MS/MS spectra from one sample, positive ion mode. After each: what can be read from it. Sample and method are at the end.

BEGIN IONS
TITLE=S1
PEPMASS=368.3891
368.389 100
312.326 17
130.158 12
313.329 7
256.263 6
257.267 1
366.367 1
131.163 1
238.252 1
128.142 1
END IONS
Ion formula probably C24H50NO+. This spectrum alone may not be enough to confirm it. Confidence 0.74. Elutes at 10.7 min.
Annotated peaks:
  238.252 C16H32N+
  256.263 C16H34NO+
  312.326 C20H42NO+ (loss of C4H8)
  368.389 precursor

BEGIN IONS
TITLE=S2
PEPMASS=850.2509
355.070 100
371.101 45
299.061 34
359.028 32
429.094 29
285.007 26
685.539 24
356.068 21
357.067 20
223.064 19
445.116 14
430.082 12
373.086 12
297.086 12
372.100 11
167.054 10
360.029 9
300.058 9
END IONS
Reads as siloxane background ion. Confidence 0.95. Elutes at 11.0 min.

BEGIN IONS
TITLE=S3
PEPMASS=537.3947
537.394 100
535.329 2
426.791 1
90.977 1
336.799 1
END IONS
Ion formula probably C35H53O4+. Elutes at 11.6 min.

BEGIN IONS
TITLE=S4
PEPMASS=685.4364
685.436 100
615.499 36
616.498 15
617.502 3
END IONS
Ion formula probably C42H63NaO4P+. This ion alone may not settle the call. Elutes at 12.0 min.

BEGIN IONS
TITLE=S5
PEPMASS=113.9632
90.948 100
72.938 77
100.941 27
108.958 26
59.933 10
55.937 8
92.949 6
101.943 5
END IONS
Reads as inorganic or metal-containing ion. Confidence 0.80. Elutes at 13.3 min.

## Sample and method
Source given for the study: food metagenome
MS platform: maXis
Preparation in this study: Ethanol extraction; C18 reversed-phase UHPLC; Bruker maXis Impact QTOF, positive polarity, LC-MS and LC-MS/MS.
Sample metadata: setting: Amazon food; material: food; extract: ethanol; food: Maoco; method: C18 RP-UHPLC, maXis Impact, positive mode
Project: UrbanizationGradient Foods
Accession: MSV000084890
